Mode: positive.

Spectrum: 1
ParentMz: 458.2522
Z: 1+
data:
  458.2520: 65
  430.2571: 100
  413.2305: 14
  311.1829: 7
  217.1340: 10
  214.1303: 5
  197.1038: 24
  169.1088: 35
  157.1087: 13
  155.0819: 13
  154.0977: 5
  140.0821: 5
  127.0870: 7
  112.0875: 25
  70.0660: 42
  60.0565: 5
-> Mass differences fit CO to 430.2571, CH3NO to 413.2305. Tentative composition C22H32N7O4+. Class: Carboxylic acids and derivatives. RT 507 s.
Ranked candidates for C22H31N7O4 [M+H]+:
  N=C(N)NCCCC1NC(=O)CNC(=O)C2CCCN2C(=O)C(Cc2ccccc2)NC1=O (in silico): 8%
  N=C(N)NCCCC1NC(=O)C(Cc2ccccc2)NC(=O)C2CCCN2C(=O)CNC1=O (in silico): 4%
  other: 88%

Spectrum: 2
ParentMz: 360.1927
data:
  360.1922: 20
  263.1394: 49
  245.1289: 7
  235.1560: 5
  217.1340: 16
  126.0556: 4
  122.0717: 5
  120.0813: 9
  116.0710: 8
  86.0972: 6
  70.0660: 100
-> [M+H]+ of C19H25N3O4; a weak lead is Pro-Pro-Phe, O=C(O)C(Cc1ccccc1)NC(=O)C1CCCN1C(=O)C1CCCN1 or something close to it. Class: Polypeptides. RT 505 s.
Ranked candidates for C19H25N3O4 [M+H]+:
  Pro-Pro-Phe, O=C(O)C(Cc1ccccc1)NC(=O)C1CCCN1C(=O)C1CCCN1: 42%
  other: 58%

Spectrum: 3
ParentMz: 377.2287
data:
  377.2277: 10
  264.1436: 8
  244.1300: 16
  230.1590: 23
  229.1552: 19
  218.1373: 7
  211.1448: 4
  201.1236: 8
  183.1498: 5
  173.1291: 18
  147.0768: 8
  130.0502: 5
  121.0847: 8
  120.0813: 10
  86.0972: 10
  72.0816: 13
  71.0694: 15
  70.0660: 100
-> Tentative composition C17H33N2O7+. This spectrum alone may not be enough to confirm it. RT 504 s.

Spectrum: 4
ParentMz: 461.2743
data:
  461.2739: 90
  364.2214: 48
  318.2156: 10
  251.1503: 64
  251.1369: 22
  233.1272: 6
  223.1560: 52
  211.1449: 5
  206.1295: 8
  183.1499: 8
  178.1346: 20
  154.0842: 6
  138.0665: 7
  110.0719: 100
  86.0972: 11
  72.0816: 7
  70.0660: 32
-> Likely formula C22H38N4O5 ([M+Na]+, ion C22H38N4NaO5+). Class: Polypeptides. Another ion of the same compound would help confirm this. RT 508 s.

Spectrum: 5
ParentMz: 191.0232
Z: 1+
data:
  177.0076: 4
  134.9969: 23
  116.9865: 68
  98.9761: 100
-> Probably not a sample metabolite as such: calcium adduct ion, CaC5H11O5+. RT 507 s.

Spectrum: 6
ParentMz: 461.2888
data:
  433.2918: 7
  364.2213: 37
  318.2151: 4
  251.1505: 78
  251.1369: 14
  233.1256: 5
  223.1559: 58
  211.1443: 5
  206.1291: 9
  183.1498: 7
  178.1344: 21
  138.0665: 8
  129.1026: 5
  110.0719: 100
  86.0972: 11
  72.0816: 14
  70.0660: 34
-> By mass alone: 138.0665 C6H8N3O+, 129.1026 C6H13N2O+, 110.0719 C5H8N3+, 86.0972 C5H12N+. Possible markers: 110.0719 (histidine immonium). Formula: undetermined. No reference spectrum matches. RT 508 s.

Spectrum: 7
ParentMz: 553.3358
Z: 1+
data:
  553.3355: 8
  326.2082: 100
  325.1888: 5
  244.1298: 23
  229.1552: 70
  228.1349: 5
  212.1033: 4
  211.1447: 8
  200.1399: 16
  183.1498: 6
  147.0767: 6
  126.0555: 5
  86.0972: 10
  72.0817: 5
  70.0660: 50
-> [M+H]+ of C26H44N6O7; a weak lead is CCC(C)C(NC(=O)C(N)CC(N)=O)C(=O)N1CCCC1C(=O)N1CCCC1C(=O)NC(CC(C)C)C(=O)O or something close to it. Class: Polypeptides. RT 506 s.
Ranked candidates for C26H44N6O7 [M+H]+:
  CCC(C)C(NC(=O)C(N)CC(N)=O)C(=O)N1CCCC1C(=O)N1CCCC1C(=O)NC(CC(C)C)C(=O)O: 30%
  CCC(C)C(NC(=O)C1CCCN1C(=O)C1CCCN1C(=O)C(NC(=O)C(N)CC(N)=O)C(C)CC)C(=O)O (in silico): 10%
  other: 60%

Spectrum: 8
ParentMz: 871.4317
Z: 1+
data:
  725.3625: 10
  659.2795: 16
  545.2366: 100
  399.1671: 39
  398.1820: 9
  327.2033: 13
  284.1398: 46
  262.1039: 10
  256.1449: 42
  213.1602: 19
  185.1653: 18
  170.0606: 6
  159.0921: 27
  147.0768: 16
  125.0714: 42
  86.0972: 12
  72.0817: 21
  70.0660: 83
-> Assigned ions: 284.1398 C16H18N3O2+, 256.1449 C15H18N3O+, 125.0714 C6H9N2O+, 70.0660 C4H8N+. Likely formula C40H58N10O12 ([M+H]+, ion C40H59N10O12+). RT 504 s.

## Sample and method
Organism or sample type: Pseudomonas frederiksbergensis
Acquired on: Q Exactive
Preparation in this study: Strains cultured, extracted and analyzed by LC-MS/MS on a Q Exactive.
Strain: OS210
Project: Tiny Earth JGI strains Batch 1
